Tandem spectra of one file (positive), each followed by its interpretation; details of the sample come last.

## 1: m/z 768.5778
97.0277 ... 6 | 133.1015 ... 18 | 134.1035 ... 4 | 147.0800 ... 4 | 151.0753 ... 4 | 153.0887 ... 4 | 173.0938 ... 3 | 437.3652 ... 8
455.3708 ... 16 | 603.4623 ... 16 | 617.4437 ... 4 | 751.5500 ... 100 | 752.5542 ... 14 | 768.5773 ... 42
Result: Likely formula C47H74O7 ([M+NH4]+, ion C47H78NO7+). This scan alone may not settle the call. RT = 11.3 min.
Peaks:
  768.5773 C47H78NO7+ (precursor)
  751.5500 C47H75O7+ loss of NH3
  455.3708 C27H51O5+
  133.1015 C10H13+
  97.0277 C5H5O2+
Possible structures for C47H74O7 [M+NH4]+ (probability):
  CCCCCCCCCCCCCCCCCC(=O)OCC(O)C1OC(c2ccc(CCC)cc2)OC2C(CCC)OC(c3ccc(CCC)cc3)OC12 (in silico) 6%
  CCCCCCCCCCCCCCCCCC(=O)OC(CO)C1OC(c2ccc(CCC)cc2)OC2C(CCC)OC(c3ccc(CCC)cc3)OC12 (in silico) 4%
  not listed 90%

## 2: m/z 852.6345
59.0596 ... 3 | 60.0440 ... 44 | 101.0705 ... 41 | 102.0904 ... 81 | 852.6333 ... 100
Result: Small ions: 101.0705 C4H9N2O+, 60.0440 C2H6NO+. No formula scored well. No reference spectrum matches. RT = 11.4 min

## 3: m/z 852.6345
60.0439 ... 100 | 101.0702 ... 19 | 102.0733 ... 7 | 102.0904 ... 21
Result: Small ions: 101.0702 C4H9N2O+, 60.0439 C2H6NO+. No formula scored well. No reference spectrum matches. RT = 11.4 min

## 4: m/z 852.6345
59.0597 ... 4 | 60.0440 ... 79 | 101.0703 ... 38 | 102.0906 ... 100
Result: Small ions: 101.0703 C4H9N2O+, 60.0440 C2H6NO+. No formula scored well. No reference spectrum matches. RT = 11.4 min

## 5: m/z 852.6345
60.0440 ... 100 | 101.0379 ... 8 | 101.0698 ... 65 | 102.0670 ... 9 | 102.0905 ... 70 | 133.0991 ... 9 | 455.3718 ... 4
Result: Small ions: 101.0698 C4H9N2O+, 101.0379 C8H5+, 60.0440 C2H6NO+. No formula scored well. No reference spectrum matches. RT = 11.4 min

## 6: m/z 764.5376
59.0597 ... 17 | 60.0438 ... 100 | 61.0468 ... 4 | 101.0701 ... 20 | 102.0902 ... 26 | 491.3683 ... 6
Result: Small ions: 101.0701 C4H9N2O+, 60.0438 C2H6NO+, 59.0597 C2H7N2+. No formula scored well. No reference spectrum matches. RT = 11.4 min

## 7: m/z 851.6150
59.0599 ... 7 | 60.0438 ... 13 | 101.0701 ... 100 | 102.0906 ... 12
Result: Small ions: 101.0701 C4H9N2O+, 60.0438 C2H6NO+, 59.0599 C2H7N2+. No formula scored well. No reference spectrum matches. RT = 11.3 min

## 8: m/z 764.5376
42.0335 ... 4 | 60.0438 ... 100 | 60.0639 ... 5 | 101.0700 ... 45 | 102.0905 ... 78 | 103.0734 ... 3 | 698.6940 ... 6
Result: Small ions: 101.0700 C4H9N2O+, 60.0438 C2H6NO+. No formula scored well. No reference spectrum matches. RT = 11.5 min

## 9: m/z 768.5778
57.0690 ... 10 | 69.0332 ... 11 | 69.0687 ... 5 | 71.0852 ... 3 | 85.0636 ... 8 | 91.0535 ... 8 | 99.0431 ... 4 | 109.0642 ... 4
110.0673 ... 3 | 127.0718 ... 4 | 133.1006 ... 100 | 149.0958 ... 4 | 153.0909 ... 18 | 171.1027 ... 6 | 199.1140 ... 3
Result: Likely formula C47H74O7 ([M+NH4]+, ion C47H78NO7+). RT = 11.4 min.
Peaks:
  153.0909 C9H13O2+
  149.0958 C10H13O+
  133.1006 C10H13+
  99.0431 C5H7O2+
  91.0535 C7H7+
  85.0636 C5H9O+
  69.0687 C5H9+
  69.0332 C4H5O+
  57.0690 C4H9+
Possible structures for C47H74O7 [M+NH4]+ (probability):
  CCCCCCCCCCCCCCCCCC(=O)OCC(O)C1OC(c2ccc(CCC)cc2)OC2C(CCC)OC(c3ccc(CCC)cc3)OC12 (in silico) 8%
  CCCCCCCCCCCCCCCCCC(=O)OC(CO)C1OC(c2ccc(CCC)cc2)OC2C(CCC)OC(c3ccc(CCC)cc3)OC12 (in silico) 5%
  not listed 87%

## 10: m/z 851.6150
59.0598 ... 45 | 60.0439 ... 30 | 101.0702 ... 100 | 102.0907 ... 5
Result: Small ions: 101.0702 C4H9N2O+, 60.0439 C2H6NO+, 59.0598 C2H7N2+. No formula scored well. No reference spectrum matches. RT = 11.3 min

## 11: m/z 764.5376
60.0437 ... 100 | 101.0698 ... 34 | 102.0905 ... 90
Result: Small ions: 101.0698 C4H9N2O+, 60.0437 C2H6NO+. No formula scored well. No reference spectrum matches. RT = 11.4 min

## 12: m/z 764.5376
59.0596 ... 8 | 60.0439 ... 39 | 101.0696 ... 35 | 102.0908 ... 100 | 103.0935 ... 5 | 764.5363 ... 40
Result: Small ions: 101.0696 C4H9N2O+, 60.0439 C2H6NO+, 59.0596 C2H7N2+. No formula scored well. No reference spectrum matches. RT = 11.4 min

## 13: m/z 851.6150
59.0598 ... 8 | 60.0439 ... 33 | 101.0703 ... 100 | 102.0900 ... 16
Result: Small ions: 101.0703 C4H9N2O+, 60.0439 C2H6NO+, 59.0598 C2H7N2+. No formula scored well. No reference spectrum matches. RT = 11.4 min

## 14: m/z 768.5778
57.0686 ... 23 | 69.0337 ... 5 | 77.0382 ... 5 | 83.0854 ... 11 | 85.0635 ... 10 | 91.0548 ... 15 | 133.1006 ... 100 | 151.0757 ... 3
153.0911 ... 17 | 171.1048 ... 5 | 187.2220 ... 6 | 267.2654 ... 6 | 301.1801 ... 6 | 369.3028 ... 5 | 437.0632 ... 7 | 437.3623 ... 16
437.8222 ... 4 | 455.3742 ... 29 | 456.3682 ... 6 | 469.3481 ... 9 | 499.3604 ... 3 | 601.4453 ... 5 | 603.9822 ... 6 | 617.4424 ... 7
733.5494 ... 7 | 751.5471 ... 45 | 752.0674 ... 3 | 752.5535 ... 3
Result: Tentative composition C47H78NO7+. This scan alone may not settle the call. RT = 11.4 min.
Peaks:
  751.5471 C47H75O7+ loss of NH3
  617.4424 C37H61O7+
  601.4453 C37H61O6+
  469.3481 C27H49O6+
  456.3682 C26H50NO5+
  437.3623 C27H49O4+
  301.1801 C19H25O3+
  153.0911 C9H13O2+
  133.1006 C10H13+
  91.0548 C7H7+
  85.0635 C5H9O+
  83.0854 C6H11+
  77.0382 C6H5+
  69.0337 C4H5O+

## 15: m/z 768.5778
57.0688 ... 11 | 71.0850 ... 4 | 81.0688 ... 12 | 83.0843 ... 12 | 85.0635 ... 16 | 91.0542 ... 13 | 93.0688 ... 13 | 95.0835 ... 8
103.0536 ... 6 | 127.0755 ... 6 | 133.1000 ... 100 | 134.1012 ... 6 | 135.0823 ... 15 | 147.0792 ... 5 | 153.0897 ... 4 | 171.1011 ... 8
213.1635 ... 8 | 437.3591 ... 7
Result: Likely formula C47H74O7 ([M+NH4]+, ion C47H78NO7+). RT = 11.4 min.
Peaks:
  437.3591 C27H49O4+
  213.1635 C16H21+
  171.1011 C9H15O3+
  153.0897 C9H13O2+
  147.0792 C10H11O+
  133.1000 C10H13+
  127.0755 C7H11O2+
  103.0536 C8H7+
  93.0688 C7H9+
  91.0542 C7H7+
  85.0635 C5H9O+
  83.0843 C6H11+
  81.0688 C6H9+
  57.0688 C4H9+
Possible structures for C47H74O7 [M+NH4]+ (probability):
  CCCCCCCCCCCCCCCCCC(=O)OCC(O)C1OC(c2ccc(CCC)cc2)OC2C(CCC)OC(c3ccc(CCC)cc3)OC12 (in silico) 8%
  CCCCCCCCCCCCCCCCCC(=O)OC(CO)C1OC(c2ccc(CCC)cc2)OC2C(CCC)OC(c3ccc(CCC)cc3)OC12 (in silico) 5%
  not listed 87%

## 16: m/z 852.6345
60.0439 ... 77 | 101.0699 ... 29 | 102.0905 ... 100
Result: Small ions: 101.0699 C4H9N2O+, 60.0439 C2H6NO+. No formula scored well. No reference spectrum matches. RT = 11.3 min

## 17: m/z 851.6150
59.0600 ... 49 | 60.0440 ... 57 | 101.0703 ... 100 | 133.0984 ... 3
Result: Small ions: 101.0703 C4H9N2O+, 60.0440 C2H6NO+, 59.0600 C2H7N2+. No formula scored well. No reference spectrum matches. RT = 11.4 min

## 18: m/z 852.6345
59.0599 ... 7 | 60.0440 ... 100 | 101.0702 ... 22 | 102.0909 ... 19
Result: Small ions: 101.0702 C4H9N2O+, 60.0440 C2H6NO+, 59.0599 C2H7N2+. No formula scored well. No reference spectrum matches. RT = 11.4 min

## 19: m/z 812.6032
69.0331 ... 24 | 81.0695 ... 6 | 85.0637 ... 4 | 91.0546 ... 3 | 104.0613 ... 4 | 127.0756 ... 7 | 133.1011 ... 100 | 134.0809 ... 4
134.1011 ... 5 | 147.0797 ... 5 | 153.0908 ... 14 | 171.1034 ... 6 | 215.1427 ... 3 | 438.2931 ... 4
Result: Small ions: 133.1011 C10H13+, 127.0756 C7H11O2+, 81.0695 C6H9+. No formula scored well. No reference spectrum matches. RT = 11.4 min

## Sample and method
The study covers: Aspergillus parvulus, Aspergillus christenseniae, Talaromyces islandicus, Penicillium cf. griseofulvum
Instrument: 6545 Q-TOF LC/MS
Study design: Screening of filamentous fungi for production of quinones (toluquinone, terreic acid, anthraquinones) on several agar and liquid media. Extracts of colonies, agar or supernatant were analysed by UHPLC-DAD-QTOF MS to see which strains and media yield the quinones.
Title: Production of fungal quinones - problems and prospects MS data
